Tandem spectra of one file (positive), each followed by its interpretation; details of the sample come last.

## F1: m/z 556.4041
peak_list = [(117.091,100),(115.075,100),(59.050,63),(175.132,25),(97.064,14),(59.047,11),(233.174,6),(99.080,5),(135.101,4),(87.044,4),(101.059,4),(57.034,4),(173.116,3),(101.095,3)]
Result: C27H58NO10+; most likely C27H54O10 as [M+NH4]+. No structure assigned. Confidence 0.86. Observed at 482 s.
Fragment ions: m/z 59.050 C3H7O+; m/z 87.044 C4H7O2+; m/z 97.064 C6H9O+; m/z 99.080 C6H11O+; m/z 115.075 C6H11O2+; m/z 117.091 C6H13O2+; m/z 135.101 C6H15O3+; m/z 175.132 C9H19O3+; m/z 233.174 C12H25O4+

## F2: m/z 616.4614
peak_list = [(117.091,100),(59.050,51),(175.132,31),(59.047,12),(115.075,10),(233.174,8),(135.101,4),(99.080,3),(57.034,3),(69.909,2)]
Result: Tentatively PPG (10), CC(O)COC(C)COC(C)COC(C)COC(C)COC(C)COC(C)COC(C)COC(C)COC(C)CO (C30H62O11, [M+NH4]+). Confidence 0.65. Observed at 497 s.
Fragment ions: m/z 59.050 C3H7O+; m/z 115.075 C6H11O2+; m/z 117.091 C6H13O2+; m/z 175.132 C9H19O3+; m/z 233.174 C12H25O4+
Structure candidates for C30H62O11 [M+NH4]+, most likely first: PPG (10), CC(O)COC(C)COC(C)COC(C)COC(C)COC(C)COC(C)COC(C)COC(C)COC(C)CO: 0.65; CC(O)COC(C)COC(C)COC(C)COC(C)COCC(C)OCC(C)OCC(C)OCC(C)OCC(C)O: 0.07; other: 0.28

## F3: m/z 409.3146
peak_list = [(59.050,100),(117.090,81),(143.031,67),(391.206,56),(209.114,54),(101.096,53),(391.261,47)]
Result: C21H45O7+; most likely C21H44O7 as [M+H]+. No structure assigned. Confidence 0.73. Observed at 510 s.
Fragment ions: m/z 59.050 C3H7O+; m/z 101.096 C6H13O+; m/z 117.090 C6H13O2+
Structure candidates for C21H44O7 [M+H]+, most likely first: CC(O)COC(C)COC(C)COC(C)COC(C)COC(C)COC(C)C (in silico): 0.14; CC(C)OC(C)COC(C)COC(C)COC(C)COC(C)COC(C)CO: 0.06; other: 0.80

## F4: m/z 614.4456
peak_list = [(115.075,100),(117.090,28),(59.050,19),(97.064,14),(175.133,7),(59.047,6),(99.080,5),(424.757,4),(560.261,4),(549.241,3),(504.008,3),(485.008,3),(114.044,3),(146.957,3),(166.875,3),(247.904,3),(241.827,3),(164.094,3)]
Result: C30H64NO11+; most likely C30H60O11 as [M+NH4]+. No structure assigned. Likely class: Organooxygen compounds. This scan alone may not settle the call. Confidence 0.82. Observed at 513 s.
Fragment ions: m/z 59.050 C3H7O+; m/z 97.064 C6H9O+; m/z 99.080 C6H11O+; m/z 115.075 C6H11O2+; m/z 117.090 C6H13O2+; m/z 175.133 C9H19O3+

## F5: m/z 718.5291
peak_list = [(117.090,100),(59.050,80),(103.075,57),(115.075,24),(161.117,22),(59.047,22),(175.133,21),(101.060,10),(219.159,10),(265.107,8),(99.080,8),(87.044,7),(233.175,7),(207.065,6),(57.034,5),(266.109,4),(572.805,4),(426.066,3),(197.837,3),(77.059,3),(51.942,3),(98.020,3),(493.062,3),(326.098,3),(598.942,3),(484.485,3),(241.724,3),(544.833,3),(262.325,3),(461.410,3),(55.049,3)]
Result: C35H76NO13+; most likely C35H72O13 as [M+NH4]+. No structure assigned. Likely class: Organooxygen compounds. Confidence 0.73. Observed at 519 s.
Fragment ions: m/z 57.034 C3H5O+; m/z 59.050 C3H7O+; m/z 87.044 C4H7O2+; m/z 99.080 C6H11O+; m/z 101.060 C5H9O2+; m/z 103.075 C5H11O2+; m/z 115.075 C6H11O2+; m/z 117.090 C6H13O2+; m/z 161.117 C8H17O3+; m/z 175.133 C9H19O3+; m/z 207.065 C11H11O4+; m/z 219.159 C11H23O4+; m/z 233.175 C12H25O4+

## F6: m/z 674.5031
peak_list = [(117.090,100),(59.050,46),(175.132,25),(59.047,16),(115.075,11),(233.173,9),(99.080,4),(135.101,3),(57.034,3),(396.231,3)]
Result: [M+NH4]+ of C33H68O12, probably PPG (11), CC(O)COC(C)COC(C)COC(C)COC(C)COC(C)COC(C)COC(C)COC(C)COC(C)COC(C)CO. Likely class: Organooxygen compounds. Confidence 0.88. Observed at 522 s.
Fragment ions: m/z 59.050 C3H7O+; m/z 99.080 C6H11O+; m/z 115.075 C6H11O2+; m/z 117.090 C6H13O2+; m/z 175.132 C9H19O3+; m/z 233.173 C12H25O4+
Structure candidates for C33H68O12 [M+NH4]+, most likely first: PPG (11), CC(O)COC(C)COC(C)COC(C)COC(C)COC(C)COC(C)COC(C)COC(C)COC(C)COC(C)CO: 0.88; other: 0.12

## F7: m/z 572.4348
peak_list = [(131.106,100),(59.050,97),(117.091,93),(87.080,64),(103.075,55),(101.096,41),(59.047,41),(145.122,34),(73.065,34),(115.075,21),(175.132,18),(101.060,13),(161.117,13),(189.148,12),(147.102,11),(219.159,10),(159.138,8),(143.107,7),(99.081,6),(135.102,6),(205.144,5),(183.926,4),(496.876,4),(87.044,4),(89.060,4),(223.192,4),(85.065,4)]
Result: C28H62NO10+; most likely C28H58O10 as [M+NH4]+. No structure assigned. Likely class: Organooxygen compounds. Confidence 0.79. Observed at 527 s.
Fragment ions: m/z 59.050 C3H7O+; m/z 73.065 C4H9O+; m/z 87.080 C5H11O+; m/z 99.081 C6H11O+; m/z 101.060 C5H9O2+; m/z 101.096 C6H13O+; m/z 103.075 C5H11O2+; m/z 115.075 C6H11O2+; m/z 117.091 C6H13O2+; m/z 131.106 C7H15O2+; m/z 135.102 C6H15O3+; m/z 143.107 C8H15O2+; m/z 145.122 C8H17O2+; m/z 147.102 C7H15O3+; m/z 159.138 C9H19O2+; m/z 161.117 C8H17O3+; m/z 175.132 C9H19O3+; m/z 189.148 C10H21O3+; m/z 219.159 C11H23O4+

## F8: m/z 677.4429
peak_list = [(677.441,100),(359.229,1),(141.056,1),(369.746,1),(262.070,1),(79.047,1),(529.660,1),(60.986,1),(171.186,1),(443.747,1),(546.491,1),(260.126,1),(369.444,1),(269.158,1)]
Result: Composition C33H66NaO12+; not identified further. Another ion of the same compound would help confirm this. Observed at 532 s.

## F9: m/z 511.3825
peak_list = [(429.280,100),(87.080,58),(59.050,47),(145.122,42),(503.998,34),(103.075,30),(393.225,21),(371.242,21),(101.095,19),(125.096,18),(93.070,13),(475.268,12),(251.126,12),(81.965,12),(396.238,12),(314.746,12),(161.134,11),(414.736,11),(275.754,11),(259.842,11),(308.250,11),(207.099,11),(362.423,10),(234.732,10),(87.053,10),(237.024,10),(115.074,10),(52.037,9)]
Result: Best ion formula, uncertain: C26H55O9+. Observed at 537 s.

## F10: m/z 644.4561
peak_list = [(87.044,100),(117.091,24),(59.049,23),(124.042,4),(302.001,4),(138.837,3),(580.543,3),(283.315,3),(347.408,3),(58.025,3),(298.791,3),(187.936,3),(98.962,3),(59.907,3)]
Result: Best ion formula, uncertain: C31H66NO12+. This scan alone may not settle the call. Confidence 0.81. Observed at 544 s.
Fragment ions: m/z 59.049 C3H7O+; m/z 87.044 C4H7O2+; m/z 117.091 C6H13O2+

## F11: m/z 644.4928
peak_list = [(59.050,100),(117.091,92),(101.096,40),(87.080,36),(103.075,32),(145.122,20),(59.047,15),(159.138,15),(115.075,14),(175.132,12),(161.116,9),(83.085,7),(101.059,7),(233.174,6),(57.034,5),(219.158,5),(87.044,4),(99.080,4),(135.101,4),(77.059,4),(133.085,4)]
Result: C32H70NO11+; most likely C32H66O11 as [M+NH4]+. No structure assigned. This scan alone may not settle the call. Confidence 0.85. Observed at 572 s.
Fragment ions: m/z 57.034 C3H5O+; m/z 59.050 C3H7O+; m/z 83.085 C6H11+; m/z 87.044 C4H7O2+; m/z 87.080 C5H11O+; m/z 99.080 C6H11O+; m/z 101.059 C5H9O2+; m/z 101.096 C6H13O+; m/z 103.075 C5H11O2+; m/z 115.075 C6H11O2+; m/z 117.091 C6H13O2+; m/z 145.122 C8H17O2+; m/z 159.138 C9H19O2+; m/z 161.116 C8H17O3+; m/z 175.132 C9H19O3+; m/z 219.158 C11H23O4+; m/z 233.174 C12H25O4+
Structure candidates for C32H66O11 [M+NH4]+, most likely first: CCCCCCCCCCCCOCCOCCOCCOCCOCCOCCOCCOCCOCCOCCO: 0.43; other: 0.57

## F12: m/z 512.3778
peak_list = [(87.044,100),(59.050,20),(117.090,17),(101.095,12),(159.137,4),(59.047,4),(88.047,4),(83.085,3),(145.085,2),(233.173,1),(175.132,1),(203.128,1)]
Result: Best ion formula, uncertain: C25H54NO9+. Another ion of the same compound would help confirm this. Confidence 0.67. Observed at 579 s.
Fragment ions: m/z 59.050 C3H7O+; m/z 87.044 C4H7O2+; m/z 101.095 C6H13O+; m/z 117.090 C6H13O2+; m/z 159.137 C9H19O2+

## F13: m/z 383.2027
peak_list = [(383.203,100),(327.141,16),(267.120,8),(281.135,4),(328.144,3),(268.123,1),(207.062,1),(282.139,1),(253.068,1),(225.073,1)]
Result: [M+Na]+ of C18H32O7, probably Tributyl citrate, CCCCOC(=O)CC(O)(CC(=O)OCCCC)C(=O)OCCCC. Likely class: Carboxylic acids and derivatives. Confidence 0.86. Observed at 581 s.
Fragment ions: m/z 207.062 C9H12NaO4+; m/z 267.120 C12H20NaO5+; m/z 281.135 C13H22NaO5+; m/z 327.141 C14H24NaO7+; m/z 383.203 C18H32NaO7+ (precursor)
Structure candidates for C18H32O7 [M+Na]+, most likely first: Tributyl citrate, CCCCOC(=O)CC(O)(CC(=O)OCCCC)C(=O)OCCCC: 0.86; tris(2-methylpropyl) 2-hydroxypropane-1,2,3-tricarboxylate, CC(C)COC(=O)CC(O)(CC(=O)OCC(C)C)C(=O)OCC(C)C: 0.06; other: 0.08

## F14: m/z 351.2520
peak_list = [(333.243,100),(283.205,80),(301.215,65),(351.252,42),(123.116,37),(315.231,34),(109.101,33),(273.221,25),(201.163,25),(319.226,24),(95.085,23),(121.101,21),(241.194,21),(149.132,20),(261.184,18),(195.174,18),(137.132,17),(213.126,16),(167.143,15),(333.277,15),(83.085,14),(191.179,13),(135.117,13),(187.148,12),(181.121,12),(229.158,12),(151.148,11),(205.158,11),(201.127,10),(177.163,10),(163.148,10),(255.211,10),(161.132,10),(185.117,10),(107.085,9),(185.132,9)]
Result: C21H35O4+; most likely C21H34O4 as [M+H]+. No structure assigned. Likely class: Prenol lipids. Confidence 0.93. Observed at 601 s.
Fragment ions: m/z 83.085 C6H11+; m/z 95.085 C7H11+; m/z 107.085 C8H11+; m/z 109.101 C8H13+; m/z 121.101 C9H13+; m/z 123.116 C9H15+; m/z 135.117 C10H15+; m/z 137.132 C10H17+; m/z 149.132 C11H17+; m/z 151.148 C11H19+; m/z 161.132 C12H17+; m/z 163.148 C12H19+; m/z 167.143 C11H19O+; m/z 177.163 C13H21+; m/z 181.121 C11H17O2+; m/z 185.117 C10H17O3+; m/z 185.132 C14H17+; m/z 187.148 C14H19+; m/z 191.179 C14H23+; m/z 195.174 C13H23O+; m/z 201.163 C15H21+; m/z 205.158 C14H21O+; m/z 241.194 C18H25+; m/z 261.184 C17H25O2+; m/z 273.221 C19H29O+; m/z 283.205 C20H27O+; m/z 301.215 C20H29O2+; m/z 315.231 C21H31O2+; m/z 319.226 C20H31O3+; m/z 351.252 C21H35O4+ (precursor)

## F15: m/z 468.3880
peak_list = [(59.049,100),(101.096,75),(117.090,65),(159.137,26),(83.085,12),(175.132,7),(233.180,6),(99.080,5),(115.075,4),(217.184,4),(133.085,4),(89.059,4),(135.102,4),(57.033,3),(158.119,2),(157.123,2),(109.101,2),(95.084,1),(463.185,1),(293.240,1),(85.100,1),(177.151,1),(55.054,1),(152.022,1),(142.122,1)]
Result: C24H54NO7+; most likely C24H50O7 as [M+NH4]+. No structure assigned. Confidence 0.89. Observed at 614 s.
Fragment ions: m/z 59.049 C3H7O+; m/z 83.085 C6H11+; m/z 99.080 C6H11O+; m/z 101.096 C6H13O+; m/z 115.075 C6H11O2+; m/z 117.090 C6H13O2+; m/z 159.137 C9H19O2+; m/z 175.132 C9H19O3+

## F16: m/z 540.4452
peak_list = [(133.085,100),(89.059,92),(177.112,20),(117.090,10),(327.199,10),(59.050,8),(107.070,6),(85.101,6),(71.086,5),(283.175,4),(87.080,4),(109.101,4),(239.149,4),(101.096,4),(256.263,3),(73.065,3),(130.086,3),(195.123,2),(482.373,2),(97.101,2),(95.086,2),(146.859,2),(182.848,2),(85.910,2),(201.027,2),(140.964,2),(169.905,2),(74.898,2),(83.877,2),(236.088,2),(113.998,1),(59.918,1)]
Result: Tentatively CCCCCCCCCCCCCCOCCOCCOCCOCCOCCOCCOCCO or a related isomer (C28H58O8, [M+NH4]+). Likely class: Organooxygen compounds. Confidence 0.57. Observed at 643 s.
Fragment ions: m/z 59.050 C3H7O+; m/z 71.086 C5H11+; m/z 85.101 C6H13+; m/z 87.080 C5H11O+; m/z 107.070 C4H11O3+; m/z 117.090 C6H13O2+; m/z 283.175 C12H27O7+; m/z 327.199 C14H31O8+
Structure candidates for C28H58O8 [M+NH4]+, most likely first: CCCCCCCCCCCCCCOCCOCCOCCOCCOCCOCCOCCO: 0.57; other: 0.43

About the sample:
Source given for the study: environmental samples
Instrument: LTQ Orbitrap Elite
Study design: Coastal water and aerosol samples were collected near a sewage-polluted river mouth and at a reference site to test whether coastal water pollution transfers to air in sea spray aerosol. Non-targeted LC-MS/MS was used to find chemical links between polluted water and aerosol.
Material: sea spray aerosol on filter
Study: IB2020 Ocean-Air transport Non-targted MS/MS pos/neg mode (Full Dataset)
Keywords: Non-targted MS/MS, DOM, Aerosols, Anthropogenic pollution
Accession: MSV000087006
